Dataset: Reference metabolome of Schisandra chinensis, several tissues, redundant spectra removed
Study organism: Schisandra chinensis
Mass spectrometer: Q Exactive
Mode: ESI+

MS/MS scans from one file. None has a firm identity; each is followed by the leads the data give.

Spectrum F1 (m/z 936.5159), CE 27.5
[67.0550,76%] C5H7+
[69.0707,26%] C5H9+
[79.0549,89%] C6H7+
[81.0342,69%] C5H5O+
[81.0705,79%] C6H9+
[83.0498,26%] C5H7O+
[83.0861,30%] C6H11+
[85.0291,44%] C4H5O2+
[91.0548,100%] C7H7+
[93.0704,72%] C7H9+
[95.0497,36%] C6H7O+
[95.0860,38%] C7H11+
[105.0703,86%] C8H9+
[107.0860,39%] C8H11+
[117.0702,20%] C9H9+
[119.0858,70%] C9H11+
[121.1014,26%] C9H13+
[129.0699,27%] C10H9+
[131.0857,38%] C10H11+
[133.1012,47%] C10H13+
[145.1012,24%] C11H13+
[147.1168,45%] C11H15+
[157.1014,24%] C12H13+
[159.1167,22%] C12H15+
[161.1326,19%] C12H17+
[193.1223,59%] C12H17O2+
[211.1327,68%] C12H19O3+
[259.2057,54%] C18H27O+
[267.1591,27%] C15H23O4+
[269.1746,25%] C15H25O4+
[285.1696,56%] C15H25O5+
[333.2426,37%] C21H33O3+
[461.2899,19%] C27H41O6+
[479.3006,33%] C27H43O7+
[525.3572,21%]
[543.3680,49%] C33H51O6+
Call: Tentative composition C45H78NO19+.

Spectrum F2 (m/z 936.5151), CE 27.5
[67.0551,73%] C5H7+
[69.0706,26%] C5H9+
[79.0549,78%] C6H7+
[81.0342,78%] C5H5O+
[81.0705,87%] C6H9+
[83.0498,25%] C5H7O+
[83.0861,30%] C6H11+
[85.0290,48%] C4H5O2+
[91.0548,100%] C7H7+
[93.0704,69%] C7H9+
[95.0496,39%] C6H7O+
[95.0860,40%] C7H11+
[97.0288,18%] C5H5O2+
[105.0703,83%] C8H9+
[107.0859,39%] C8H11+
[109.1016,18%] C8H13+
[117.0701,21%] C9H9+
[119.0857,67%] C9H11+
[121.1014,24%] C9H13+
[129.0701,23%] C10H9+
[131.0857,37%] C10H11+
[133.1012,48%] C10H13+
[145.1012,21%] C11H13+
[147.1168,43%] C11H15+
[157.1012,27%] C12H13+
[159.1169,18%] C12H15+
[161.1324,17%] C12H17+
[175.1117,19%] C12H15O+
[193.1223,57%] C12H17O2+
[211.1328,80%] C12H19O3+
[259.2057,36%] C18H27O+
[267.1588,30%] C15H23O4+
[285.1696,64%] C15H25O5+
[333.2427,31%] C21H33O3+
[479.3000,29%] C27H43O7+
[543.3678,39%] C33H51O6+
Call: Tentative composition C45H78NO19+.

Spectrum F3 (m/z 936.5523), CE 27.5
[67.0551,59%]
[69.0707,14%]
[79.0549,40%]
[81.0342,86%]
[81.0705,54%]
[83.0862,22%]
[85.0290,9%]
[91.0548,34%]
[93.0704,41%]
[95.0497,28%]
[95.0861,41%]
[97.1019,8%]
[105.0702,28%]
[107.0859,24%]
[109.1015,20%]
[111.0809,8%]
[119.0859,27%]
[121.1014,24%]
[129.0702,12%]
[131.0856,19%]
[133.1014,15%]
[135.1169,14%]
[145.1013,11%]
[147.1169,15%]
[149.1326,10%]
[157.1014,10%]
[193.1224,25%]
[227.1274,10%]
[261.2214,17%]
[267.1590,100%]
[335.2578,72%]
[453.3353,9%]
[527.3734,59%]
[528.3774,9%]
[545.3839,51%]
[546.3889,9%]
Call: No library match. Formula: undetermined. Low-mass fragments fit 157.1014 C12H13+, 149.1326 C11H17+, 147.1169 C11H15+, 145.1013 C11H13+, 135.1169 C10H15+, 133.1014 C10H13+, 131.0856 C10H11+, 129.0702 C10H9+, 121.1014 C9H13+, 119.0859 C9H11+, 111.0809 C7H11O+, 109.1015 C8H13+, 107.0859 C8H11+, 105.0702 C8H9+, 97.1019 C7H13+, 95.0861 C7H11+, 95.0497 C6H7O+, 93.0704 C7H9+, 91.0548 C7H7+, 85.0290 C4H5O2+, 83.0862 C6H11+.

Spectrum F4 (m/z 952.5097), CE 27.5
[67.0551,53%] C5H7+
[69.0707,26%] C5H9+
[79.0549,70%] C6H7+
[81.0341,76%] C5H5O+
[81.0706,100%] C6H9+
[83.0499,31%] C5H7O+
[83.0862,38%] C6H11+
[85.0290,37%] C4H5O2+
[91.0548,69%] C7H7+
[93.0704,51%] C7H9+
[95.0497,45%] C6H7O+
[95.0860,28%] C7H11+
[97.1017,25%] C7H13+
[105.0703,46%] C8H9+
[107.0859,28%] C8H11+
[119.0858,43%] C9H11+
[121.1014,23%] C9H13+
[123.0807,24%] C8H11O+
[125.0963,22%] C8H13O+
[129.0700,21%] C10H9+
[131.0857,30%] C10H11+
[133.1012,24%] C10H13+
[145.1011,23%] C11H13+
[157.1014,22%] C12H13+
[175.1118,21%] C12H15O+
[193.1223,51%] C12H17O2+
[211.1327,74%] C12H19O3+
[227.1279,26%] C12H19O4+
[267.1589,37%] C15H23O4+
[273.1851,46%] C18H25O2+
[285.1695,84%] C15H25O5+
[291.1953,79%] C18H27O3+
[365.2322,44%] C21H33O5+
[557.3470,62%]
[575.3577,82%] C33H51O8+
[593.3677,41%] C33H53O9+
Call: Ion C45H78NO20+, likely [M+NH4]+ of C45H74O20; structure open.

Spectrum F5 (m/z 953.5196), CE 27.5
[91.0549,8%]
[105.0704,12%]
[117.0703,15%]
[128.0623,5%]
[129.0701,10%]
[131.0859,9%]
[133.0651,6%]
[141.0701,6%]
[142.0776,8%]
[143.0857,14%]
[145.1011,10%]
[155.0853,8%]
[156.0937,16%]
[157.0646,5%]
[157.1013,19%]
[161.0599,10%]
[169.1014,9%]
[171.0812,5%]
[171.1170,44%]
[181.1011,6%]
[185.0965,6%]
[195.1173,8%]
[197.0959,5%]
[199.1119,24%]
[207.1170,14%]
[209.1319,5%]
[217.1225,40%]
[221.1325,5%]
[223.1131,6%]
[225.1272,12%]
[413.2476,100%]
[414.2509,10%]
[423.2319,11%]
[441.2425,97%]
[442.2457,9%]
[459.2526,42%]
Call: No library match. Formula: undetermined. Low-mass fragments fit 171.1170 C13H15+, 169.1014 C13H13+, 157.1013 C12H13+, 155.0853 C12H11+, 145.1011 C11H13+, 143.0857 C11H11+, 141.0701 C11H9+, 131.0859 C10H11+, 129.0701 C10H9+, 117.0703 C9H9+, 105.0704 C8H9+.

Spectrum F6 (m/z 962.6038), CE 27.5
[67.0550,34%] C5H7+
[69.0707,11%] C5H9+
[69.0937,8%]
[69.0979,6%]
[71.0863,13%] C5H11+
[79.0548,21%] C6H7+
[81.0341,6%] C5H5O+
[81.0705,41%] C6H9+
[83.0497,7%] C5H7O+
[83.0861,6%] C6H11+
[85.1019,7%] C6H13+
[91.0547,36%] C7H7+
[93.0704,20%] C7H9+
[95.0496,6%] C6H7O+
[95.0860,19%] C7H11+
[105.0702,23%] C8H9+
[107.0858,24%] C8H11+
[109.0652,5%] C7H9O+
[109.1015,33%] C8H13+
[119.0857,7%] C9H11+
[121.0649,5%] C8H9O+
[121.1013,5%] C9H13+
[123.1170,7%] C9H15+
[131.0856,7%] C10H11+
[133.1011,41%] C10H13+
[151.1119,21%] C10H15O+
[253.1434,100%] C14H21O4+
[273.1853,21%] C18H25O2+
[291.1950,24%] C18H27O3+
[313.2734,47%] C19H37O3+
[347.2226,10%] C21H31O4+
[365.2320,28%] C21H33O5+
[509.3835,14%] C30H53O6+
[585.4474,6%]
[603.4612,71%] C37H63O6+
[604.4595,7%] C36H62NO6+
Call: Tentative composition C49H88NO17+.

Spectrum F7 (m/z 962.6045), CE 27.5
[67.0518,5%]
[67.0551,26%] C5H7+
[69.0344,7%] C4H5O+
[69.0707,24%] C5H9+
[71.0863,16%] C5H11+
[79.0549,19%] C6H7+
[81.0706,23%] C6H9+
[83.0862,13%] C6H11+
[85.0291,5%] C4H5O2+
[85.1019,11%] C6H13+
[91.0548,13%] C7H7+
[93.0704,13%] C7H9+
[95.0497,7%] C6H7O+
[95.0861,21%] C7H11+
[97.0290,12%] C5H5O2+
[97.1017,13%] C7H13+
[105.0703,11%] C8H9+
[107.0496,6%] C7H7O+
[107.0860,10%] C8H11+
[109.1015,12%] C8H13+
[117.0702,5%] C9H9+
[119.0858,10%] C9H11+
[125.0964,8%] C8H13O+
[131.0856,7%] C10H11+
[133.1013,5%] C10H13+
[145.1013,5%] C11H13+
[147.0803,5%] C10H11O+
[223.1328,20%] C13H19O3+
[227.1284,5%] C12H19O4+
[273.1845,13%] C18H25O2+
[291.1955,100%] C18H27O3+
[292.1991,5%]
[313.2736,76%] C19H37O3+
[365.2323,66%] C21H33O5+
[603.4619,99%] C37H63O6+
[604.4662,10%]
Call: Tentative composition C49H88NO17+.

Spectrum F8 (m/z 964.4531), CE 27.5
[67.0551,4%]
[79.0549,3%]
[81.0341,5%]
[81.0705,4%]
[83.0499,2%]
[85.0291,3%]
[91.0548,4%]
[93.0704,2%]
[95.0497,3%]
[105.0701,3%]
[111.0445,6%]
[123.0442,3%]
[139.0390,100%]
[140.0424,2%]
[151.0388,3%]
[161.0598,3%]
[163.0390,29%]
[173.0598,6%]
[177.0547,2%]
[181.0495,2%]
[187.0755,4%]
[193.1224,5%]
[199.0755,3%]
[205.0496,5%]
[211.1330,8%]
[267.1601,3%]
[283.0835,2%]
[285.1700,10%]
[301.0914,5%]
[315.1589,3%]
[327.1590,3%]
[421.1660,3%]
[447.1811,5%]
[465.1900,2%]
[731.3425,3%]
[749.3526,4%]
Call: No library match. Formula: undetermined. Low-mass fragments fit 139.0390 C7H7O3+, 111.0445 C6H7O2+, 81.0341 C5H5O+.

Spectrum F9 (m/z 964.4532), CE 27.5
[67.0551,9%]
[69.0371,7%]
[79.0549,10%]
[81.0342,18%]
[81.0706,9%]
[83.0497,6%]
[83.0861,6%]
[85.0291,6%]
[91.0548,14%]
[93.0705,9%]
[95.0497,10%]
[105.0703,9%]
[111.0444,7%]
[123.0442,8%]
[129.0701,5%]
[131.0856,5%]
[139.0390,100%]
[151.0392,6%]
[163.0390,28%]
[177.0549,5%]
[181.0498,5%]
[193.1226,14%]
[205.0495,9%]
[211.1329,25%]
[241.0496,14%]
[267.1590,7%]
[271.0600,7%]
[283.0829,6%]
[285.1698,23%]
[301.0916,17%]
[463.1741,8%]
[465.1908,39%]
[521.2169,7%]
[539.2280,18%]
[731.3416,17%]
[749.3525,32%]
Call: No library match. Formula: undetermined. Low-mass fragments fit 139.0390 C7H7O3+, 131.0856 C10H11+, 129.0701 C10H9+, 123.0442 C7H7O2+, 111.0444 C6H7O2+, 105.0703 C8H9+, 95.0497 C6H7O+, 93.0705 C7H9+, 91.0548 C7H7+, 85.0291 C4H5O2+, 83.0861 C6H11+, 83.0497 C5H7O+.

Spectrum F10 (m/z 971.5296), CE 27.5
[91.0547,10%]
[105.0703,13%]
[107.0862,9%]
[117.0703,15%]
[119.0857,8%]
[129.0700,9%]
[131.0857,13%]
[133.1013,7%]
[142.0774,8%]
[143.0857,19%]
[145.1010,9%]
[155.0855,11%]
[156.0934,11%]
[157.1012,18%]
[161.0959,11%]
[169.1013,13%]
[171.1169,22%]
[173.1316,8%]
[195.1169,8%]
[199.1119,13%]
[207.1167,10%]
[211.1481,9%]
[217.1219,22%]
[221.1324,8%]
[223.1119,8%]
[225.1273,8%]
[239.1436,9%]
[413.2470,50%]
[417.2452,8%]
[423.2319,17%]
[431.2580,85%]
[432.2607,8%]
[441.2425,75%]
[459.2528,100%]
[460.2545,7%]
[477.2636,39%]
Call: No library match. Formula: undetermined. Low-mass fragments fit 171.1169 C13H15+, 169.1013 C13H13+, 161.0959 C11H13O+, 157.1012 C12H13+, 155.0855 C12H11+, 145.1010 C11H13+, 143.0857 C11H11+, 133.1013 C10H13+, 131.0857 C10H11+, 129.0700 C10H9+, 119.0857 C9H11+, 117.0703 C9H9+, 107.0862 C8H11+, 105.0703 C8H9+, 91.0547 C7H7+.

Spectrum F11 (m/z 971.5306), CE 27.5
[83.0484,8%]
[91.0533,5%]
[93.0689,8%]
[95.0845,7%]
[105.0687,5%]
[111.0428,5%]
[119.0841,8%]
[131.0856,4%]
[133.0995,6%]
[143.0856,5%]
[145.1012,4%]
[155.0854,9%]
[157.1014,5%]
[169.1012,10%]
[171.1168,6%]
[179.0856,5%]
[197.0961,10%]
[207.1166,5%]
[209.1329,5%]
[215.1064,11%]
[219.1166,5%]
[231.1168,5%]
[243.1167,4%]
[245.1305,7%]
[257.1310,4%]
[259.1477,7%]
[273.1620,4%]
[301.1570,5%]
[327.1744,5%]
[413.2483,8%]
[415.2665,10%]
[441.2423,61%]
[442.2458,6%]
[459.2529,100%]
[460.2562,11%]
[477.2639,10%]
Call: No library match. Formula: undetermined. Low-mass fragments fit 171.1168 C13H15+, 169.1012 C13H13+, 155.0854 C12H11+.

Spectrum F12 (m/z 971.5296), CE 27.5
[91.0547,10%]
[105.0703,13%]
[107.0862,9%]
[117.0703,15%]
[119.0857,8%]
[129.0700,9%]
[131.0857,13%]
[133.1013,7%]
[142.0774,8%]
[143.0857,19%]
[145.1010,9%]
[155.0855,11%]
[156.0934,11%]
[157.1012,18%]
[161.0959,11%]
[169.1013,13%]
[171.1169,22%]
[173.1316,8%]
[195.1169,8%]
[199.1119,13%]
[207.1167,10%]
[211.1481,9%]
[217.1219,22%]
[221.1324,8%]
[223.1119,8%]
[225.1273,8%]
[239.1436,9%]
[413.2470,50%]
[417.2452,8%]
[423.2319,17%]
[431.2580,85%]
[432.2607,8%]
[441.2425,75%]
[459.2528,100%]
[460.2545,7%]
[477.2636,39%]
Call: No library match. Formula: undetermined. Low-mass fragments fit 171.1169 C13H15+, 169.1013 C13H13+, 161.0959 C11H13O+, 157.1012 C12H13+, 155.0855 C12H11+, 145.1010 C11H13+, 143.0857 C11H11+, 133.1013 C10H13+, 131.0857 C10H11+, 129.0700 C10H9+, 119.0857 C9H11+, 117.0703 C9H9+, 107.0862 C8H11+, 105.0703 C8H9+, 91.0547 C7H7+.

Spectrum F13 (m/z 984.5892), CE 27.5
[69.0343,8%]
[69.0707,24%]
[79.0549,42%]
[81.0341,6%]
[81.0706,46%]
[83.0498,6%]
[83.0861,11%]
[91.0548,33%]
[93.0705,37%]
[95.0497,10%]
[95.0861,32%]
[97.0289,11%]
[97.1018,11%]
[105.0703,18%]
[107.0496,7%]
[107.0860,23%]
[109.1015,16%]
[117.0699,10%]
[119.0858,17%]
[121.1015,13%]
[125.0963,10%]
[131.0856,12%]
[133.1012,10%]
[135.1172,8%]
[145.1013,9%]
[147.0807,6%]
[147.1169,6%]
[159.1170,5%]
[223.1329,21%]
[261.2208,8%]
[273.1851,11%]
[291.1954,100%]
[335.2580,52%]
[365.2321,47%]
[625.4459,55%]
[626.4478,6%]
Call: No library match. Formula: undetermined. Low-mass fragments fit 159.1170 C12H15+, 147.1169 C11H15+, 145.1013 C11H13+, 135.1172 C10H15+, 133.1012 C10H13+, 131.0856 C10H11+, 125.0963 C8H13O+, 121.1015 C9H13+, 119.0858 C9H11+, 117.0699 C9H9+, 109.1015 C8H13+, 107.0860 C8H11+, 107.0496 C7H7O+, 105.0703 C8H9+, 97.1018 C7H13+, 97.0289 C5H5O2+, 95.0861 C7H11+, 95.0497 C6H7O+, 93.0705 C7H9+, 91.0548 C7H7+, 83.0861 C6H11+, 83.0498 C5H7O+, 81.0341 C5H5O+.

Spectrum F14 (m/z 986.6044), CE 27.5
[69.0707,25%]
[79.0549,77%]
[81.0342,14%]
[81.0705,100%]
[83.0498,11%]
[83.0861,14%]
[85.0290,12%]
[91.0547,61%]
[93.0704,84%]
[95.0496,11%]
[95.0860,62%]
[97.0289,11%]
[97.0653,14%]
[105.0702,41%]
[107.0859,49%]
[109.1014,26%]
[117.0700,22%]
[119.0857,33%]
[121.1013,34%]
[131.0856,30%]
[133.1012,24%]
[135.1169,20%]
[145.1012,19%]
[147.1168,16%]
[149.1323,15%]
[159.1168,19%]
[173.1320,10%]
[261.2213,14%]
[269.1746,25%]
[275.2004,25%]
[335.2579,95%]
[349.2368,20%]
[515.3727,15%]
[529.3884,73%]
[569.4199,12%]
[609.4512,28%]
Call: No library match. Formula: undetermined. Low-mass fragments fit 159.1168 C12H15+, 149.1323 C11H17+, 147.1168 C11H15+, 145.1012 C11H13+, 135.1169 C10H15+, 133.1012 C10H13+, 131.0856 C10H11+, 121.1013 C9H13+, 119.0857 C9H11+, 117.0700 C9H9+, 109.1014 C8H13+, 107.0859 C8H11+, 105.0702 C8H9+, 97.0653 C6H9O+, 97.0289 C5H5O2+, 95.0860 C7H11+, 95.0496 C6H7O+, 93.0704 C7H9+, 91.0547 C7H7+, 85.0290 C4H5O2+, 83.0861 C6H11+, 81.0705 C6H9+, 79.0549 C6H7+.

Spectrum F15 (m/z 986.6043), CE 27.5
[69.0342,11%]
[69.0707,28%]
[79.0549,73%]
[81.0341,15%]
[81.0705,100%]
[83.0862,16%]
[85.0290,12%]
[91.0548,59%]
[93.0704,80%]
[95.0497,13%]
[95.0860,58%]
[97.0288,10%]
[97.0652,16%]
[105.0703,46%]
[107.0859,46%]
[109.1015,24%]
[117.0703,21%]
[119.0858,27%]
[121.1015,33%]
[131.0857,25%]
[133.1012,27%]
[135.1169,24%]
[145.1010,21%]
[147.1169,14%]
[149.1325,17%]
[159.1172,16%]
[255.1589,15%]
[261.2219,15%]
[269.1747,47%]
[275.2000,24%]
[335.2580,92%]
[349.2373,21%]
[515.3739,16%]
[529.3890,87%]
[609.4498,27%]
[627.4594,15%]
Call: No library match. Formula: undetermined. Low-mass fragments fit 159.1172 C12H15+, 149.1325 C11H17+, 147.1169 C11H15+, 145.1010 C11H13+, 135.1169 C10H15+, 133.1012 C10H13+, 131.0857 C10H11+, 121.1015 C9H13+, 119.0858 C9H11+, 117.0703 C9H9+, 109.1015 C8H13+, 107.0859 C8H11+, 105.0703 C8H9+, 97.0652 C6H9O+, 97.0288 C5H5O2+, 95.0860 C7H11+, 95.0497 C6H7O+, 93.0704 C7H9+, 91.0548 C7H7+, 85.0290 C4H5O2+, 83.0862 C6H11+, 81.0341 C5H5O+.

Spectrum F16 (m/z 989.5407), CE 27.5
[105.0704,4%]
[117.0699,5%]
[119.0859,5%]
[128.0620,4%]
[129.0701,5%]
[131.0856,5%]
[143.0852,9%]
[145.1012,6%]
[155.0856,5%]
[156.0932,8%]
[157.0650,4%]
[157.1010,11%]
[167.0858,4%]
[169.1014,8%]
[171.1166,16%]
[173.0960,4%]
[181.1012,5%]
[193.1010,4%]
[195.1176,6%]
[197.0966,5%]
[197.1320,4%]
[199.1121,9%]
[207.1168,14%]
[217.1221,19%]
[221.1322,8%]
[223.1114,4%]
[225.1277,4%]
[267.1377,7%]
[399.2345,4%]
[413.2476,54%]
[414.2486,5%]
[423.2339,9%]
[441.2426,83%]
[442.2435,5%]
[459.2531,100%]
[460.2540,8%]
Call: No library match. Formula: undetermined. Low-mass fragments fit 171.1166 C13H15+, 169.1014 C13H13+, 157.1010 C12H13+, 145.1012 C11H13+, 131.0856 C10H11+, 119.0859 C9H11+.

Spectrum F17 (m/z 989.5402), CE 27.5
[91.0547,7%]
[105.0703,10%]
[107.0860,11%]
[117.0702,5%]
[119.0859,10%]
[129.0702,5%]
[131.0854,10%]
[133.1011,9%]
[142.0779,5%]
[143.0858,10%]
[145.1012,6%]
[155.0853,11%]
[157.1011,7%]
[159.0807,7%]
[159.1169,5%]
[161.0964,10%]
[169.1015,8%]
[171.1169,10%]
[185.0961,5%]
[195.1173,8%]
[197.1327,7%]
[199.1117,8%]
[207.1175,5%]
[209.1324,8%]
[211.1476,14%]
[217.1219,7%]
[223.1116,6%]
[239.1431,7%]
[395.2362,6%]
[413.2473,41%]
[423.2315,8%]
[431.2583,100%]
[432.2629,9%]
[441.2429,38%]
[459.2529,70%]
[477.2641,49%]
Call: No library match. Formula: undetermined. Low-mass fragments fit 171.1169 C13H15+, 169.1015 C13H13+, 159.1169 C12H15+, 157.1011 C12H13+, 155.0853 C12H11+, 145.1012 C11H13+, 143.0858 C11H11+, 133.1011 C10H13+, 131.0854 C10H11+, 129.0702 C10H9+, 119.0859 C9H11+, 117.0702 C9H9+, 107.0860 C8H11+, 105.0703 C8H9+, 91.0547 C7H7+.
